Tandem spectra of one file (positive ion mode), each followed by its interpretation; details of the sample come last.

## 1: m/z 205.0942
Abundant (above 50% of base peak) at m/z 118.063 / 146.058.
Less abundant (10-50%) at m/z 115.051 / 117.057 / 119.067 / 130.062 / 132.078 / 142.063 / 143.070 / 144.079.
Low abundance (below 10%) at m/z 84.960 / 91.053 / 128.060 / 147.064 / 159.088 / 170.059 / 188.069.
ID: Likely Tryptophan, NC(Cc1c[nH]c2ccccc12)C(=O)O (C11H12N2O2, [M+H]+). Confidence 0.72. Elutes at 54 s.
Chance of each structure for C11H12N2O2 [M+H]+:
  Tryptophan, NC(Cc1c[nH]c2ccccc12)C(=O)O, p=72%
  not listed, p=28%
Fragment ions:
  91.053: C7H7+ (loss of C4H6N2O2)
  118.063: C8H8N+ (loss of C3H5NO2)
  142.063: C10H8N+ (loss of CH5NO2)
  144.079: C10H10N+ (loss of CH3NO2)
  146.058: C9H8NO+ (loss of C2H5NO)
  170.059: C11H8NO+ (loss of H2O + NH3)
  188.069: C11H10NO2+ (loss of NH3)

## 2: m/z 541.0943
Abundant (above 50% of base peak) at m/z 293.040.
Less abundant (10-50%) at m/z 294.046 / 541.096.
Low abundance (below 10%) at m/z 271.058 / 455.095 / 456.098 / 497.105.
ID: [M+Na]+ of C24H22O13; probably O=C(O)CC(=O)OCC1OC(Oc2cc(O)c3c(=O)cc(-c4ccc(O)cc4)oc3c2)C(O)C(O)C1O or a near isomer. Confidence 0.82. Elutes at 252 s.
Chance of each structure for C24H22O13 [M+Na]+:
  O=C(O)CC(=O)OCC1OC(Oc2cc(O)c3c(=O)cc(-c4ccc(O)cc4)oc3c2)C(O)C(O)C1O, p=16%
  Malonylgenistin, O=C(O)CC(=O)OCC1OC(Oc2cc(O)c3c(=O)c(-c4ccc(O)cc4)coc3c2)C(O)C(O)C1O, p=6%
  not listed, p=78%
Fragment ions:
  497.105: C23H22NaO11+ (loss of CO2)
  541.096: C24H22NaO13+ (precursor)

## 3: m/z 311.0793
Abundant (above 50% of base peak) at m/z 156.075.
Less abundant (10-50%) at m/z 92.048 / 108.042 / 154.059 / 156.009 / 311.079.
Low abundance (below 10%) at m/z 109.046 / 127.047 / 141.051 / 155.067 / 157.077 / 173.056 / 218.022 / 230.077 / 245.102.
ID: Likely Sulfadimethoxine, COc1cc(NS(=O)(=O)c2ccc(N)cc2)nc(OC)n1 (C12H14N4O4S, [M+H]+). Confidence 0.79. Elutes at 260 s.
Chance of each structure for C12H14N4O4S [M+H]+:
  Sulfadimethoxine, COc1cc(NS(=O)(=O)c2ccc(N)cc2)nc(OC)n1, p=79%
  sulphamoprine, COc1cc(OC)nc(NS(=O)(=O)c2ccc(N)cc2)n1, p=9%
  Sulfadoxine, COc1ncnc(NS(=O)(=O)c2ccc(N)cc2)c1OC, p=5%
  not listed, p=7%
Fragment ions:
  92.048: C6H6N+
  154.059: C6H8N3O2+ (loss of C6H7NO2S)
  156.075: C6H10N3O2+ (loss of C6H5NO2S)
  173.056: C6H9N2O4+ (loss of C6H6N2S)
  218.022: C6H8N3O4S+ (loss of C6H7N)
  245.102: C12H13N4O2+ (loss of H2O2S)
  311.079: C12H15N4O4S+ (precursor)

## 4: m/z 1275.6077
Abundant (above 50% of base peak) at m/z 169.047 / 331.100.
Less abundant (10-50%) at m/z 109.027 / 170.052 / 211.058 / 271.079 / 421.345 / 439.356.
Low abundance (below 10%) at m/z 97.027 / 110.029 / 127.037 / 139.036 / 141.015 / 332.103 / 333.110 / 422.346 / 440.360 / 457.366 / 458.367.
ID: [M+H]+ of C61H94O28; probably Soyasaponin Af, CC(=O)OCC1OC(OC2C(O)COC(OC3C(O)C(C)(C)CC4C5=CCC6C7(C)CCC(OC8OC(C(=O)O)C(O)C(O)C8OC8OC(CO)C(O)C(O)C8O)C(C)(CO)C7CCC6(C)C5(C)CCC43C)C2O)C(OC(C)=O)C(OC(C)=O)C1OC(C)=O or a near isomer. Confidence 0.78. Elutes at 333 s.
Chance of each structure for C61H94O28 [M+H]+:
  Soyasaponin Af, CC(=O)OCC1OC(OC2C(O)COC(OC3C(O)C(C)(C)CC4C5=CCC6C7(C)CCC(OC8OC(C(=O)O)C(O)C(O)C8OC8OC(CO)C(O)C(O)C8O)C(C)(CO)C7CCC6(C)C5(C)CCC43C)C2O)C(OC(C)=O)C(OC(C)=O)C1OC(C)=O, p=78%
  not listed, p=22%
Fragment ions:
  97.027: C5H5O2+
  109.027: C6H5O2+
  127.037: C6H7O3+
  169.047: C8H9O4+
  211.058: C10H11O5+
  271.079: C12H15O7+
  331.100: C14H19O9+
  421.345: C30H45O+
  439.356: C30H47O2+
  457.366: C30H49O3+

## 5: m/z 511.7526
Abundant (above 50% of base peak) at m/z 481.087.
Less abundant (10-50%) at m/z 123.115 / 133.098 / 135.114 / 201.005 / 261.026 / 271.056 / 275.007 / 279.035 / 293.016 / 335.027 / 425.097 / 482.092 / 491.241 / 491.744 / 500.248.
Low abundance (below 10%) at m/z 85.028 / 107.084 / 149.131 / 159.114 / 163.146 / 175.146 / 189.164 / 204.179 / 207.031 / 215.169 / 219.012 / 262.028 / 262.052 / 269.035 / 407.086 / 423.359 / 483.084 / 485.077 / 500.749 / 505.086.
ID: Neutral losses: HF to 491.744. Elutes at 347 s.

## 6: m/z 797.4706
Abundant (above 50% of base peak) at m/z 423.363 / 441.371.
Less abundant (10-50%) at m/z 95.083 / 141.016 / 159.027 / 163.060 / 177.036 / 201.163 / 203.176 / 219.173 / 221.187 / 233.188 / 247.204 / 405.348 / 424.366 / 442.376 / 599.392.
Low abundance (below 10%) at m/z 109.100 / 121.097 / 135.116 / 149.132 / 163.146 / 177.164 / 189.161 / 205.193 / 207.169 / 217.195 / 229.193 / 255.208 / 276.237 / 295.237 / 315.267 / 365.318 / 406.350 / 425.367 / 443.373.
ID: [M+H]+ of C42H68O14; a weak lead is Soyasaponin III, CC1(C)CC(O)C2(C)CCC3(C)C(=CCC4C5(C)CCC(OC6OC(C(=O)O)C(O)C(O)C6OC6OC(CO)C(O)C(O)C6O)C(C)(CO)C5CCC43C)C2C1 or something close to it. Confidence 0.67. Elutes at 353 s.
Chance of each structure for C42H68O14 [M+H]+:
  Soyasaponin III, CC1(C)CC(O)C2(C)CCC3(C)C(=CCC4C5(C)CCC(OC6OC(C(=O)O)C(O)C(O)C6OC6OC(CO)C(O)C(O)C6O)C(C)(CO)C5CCC43C)C2C1, p=67%
  CC1(C)CC2C3=CCC4C5(C)CCC(OC6OC(C(=O)O)C(O)C(O)C6OC6OC(CO)C(O)C(O)C6O)C(C)(CO)C5CCC4(C)C3(C)CCC2(C)CC1O, p=7%
  not listed, p=26%
Fragment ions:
  109.100: C8H13+
  135.116: C10H15+
  141.016: C6H5O4+
  149.132: C11H17+
  159.027: C6H7O5+
  163.060: C6H11O5+
  163.146: C12H19+
  177.164: C13H21+
  189.161: C14H21+
  201.163: C15H21+
  203.176: C15H23+
  205.193: C15H25+
  217.195: C16H25+
  219.173: C15H23O+
  221.187: C15H25O+
  229.193: C17H25+
  233.188: C16H25O+
  247.204: C17H27O+
  255.208: C19H27+
  295.237: C22H31+
  315.267: C22H35O+
  365.318: C27H41+
  405.348: C30H45+
  423.363: C30H47O+
  441.371: C30H49O2+

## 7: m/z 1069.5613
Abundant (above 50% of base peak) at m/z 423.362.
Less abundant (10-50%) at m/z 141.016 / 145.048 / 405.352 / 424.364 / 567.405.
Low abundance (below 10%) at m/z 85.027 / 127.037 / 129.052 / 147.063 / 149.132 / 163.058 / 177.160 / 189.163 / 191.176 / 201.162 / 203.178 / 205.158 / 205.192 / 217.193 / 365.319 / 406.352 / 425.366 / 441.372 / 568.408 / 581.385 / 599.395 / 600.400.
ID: [M+H]+ of C54H84O21; probably Soyasaponin bg, CC1=C(O)C(=O)CC(OC2CC(C)(C)CC3C4=CCC5C6(C)CCC(OC7OC(C(=O)O)C(O)C(O)C7OC7OC(CO)C(O)C(O)C7OC7OC(C)C(O)C(O)C7O)C(C)(CO)C6CCC5(C)C4(C)CCC23C)O1 or a near isomer. Confidence 0.72. Elutes at 364 s.
Chance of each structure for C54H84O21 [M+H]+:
  Soyasaponin bg, CC1=C(O)C(=O)CC(OC2CC(C)(C)CC3C4=CCC5C6(C)CCC(OC7OC(C(=O)O)C(O)C(O)C7OC7OC(CO)C(O)C(O)C7OC7OC(C)C(O)C(O)C7O)C(C)(CO)C6CCC5(C)C4(C)CCC23C)O1, p=72%
  not listed, p=28%
Fragment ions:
  127.037: C6H7O3+
  145.048: C6H9O4+
  147.063: C6H11O4+
  163.058: C6H11O5+
  189.163: C14H21+
  201.162: C15H21+
  203.178: C15H23+
  205.158: C14H21O+
  217.193: C16H25+
  365.319: C27H41+
  423.362: C30H47O+
  441.372: C30H49O2+

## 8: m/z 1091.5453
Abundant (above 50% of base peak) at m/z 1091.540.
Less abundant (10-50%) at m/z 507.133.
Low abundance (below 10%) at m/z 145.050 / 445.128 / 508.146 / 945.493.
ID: [M+Na]+ of C54H84O21; a weak lead is Soyasaponin bg, CC1=C(O)C(=O)CC(OC2CC(C)(C)CC3C4=CCC5C6(C)CCC(OC7OC(C(=O)O)C(O)C(O)C7OC7OC(CO)C(O)C(O)C7OC7OC(C)C(O)C(O)C7O)C(C)(CO)C6CCC5(C)C4(C)CCC23C)O1 or something close to it. This scan alone may not settle the call. Confidence 0.69. Elutes at 364 s.
Chance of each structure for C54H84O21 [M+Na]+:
  Soyasaponin bg, CC1=C(O)C(=O)CC(OC2CC(C)(C)CC3C4=CCC5C6(C)CCC(OC7OC(C(=O)O)C(O)C(O)C7OC7OC(CO)C(O)C(O)C7OC7OC(C)C(O)C(O)C7O)C(C)(CO)C6CCC5(C)C4(C)CCC23C)O1, p=69%
  not listed, p=31%
Fragment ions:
  145.050: C6H9O4+
  1091.540: C54H84NaO21+ (precursor)

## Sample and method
Source given for the study: food metagenome
Instrument: maXis
Preparation in this study: Food powders extracted with ethanol or methanol (10x dilution); C18 reversed-phase UHPLC, Bruker maXis Impact QTOF, positive mode LC-MS/MS.
Method: C18 RP-UHPLC maXis positive
Extract: ethanol
Material: corn-soy-whey blend
Project: Peanut powders and RUSF
Tags: food
Repository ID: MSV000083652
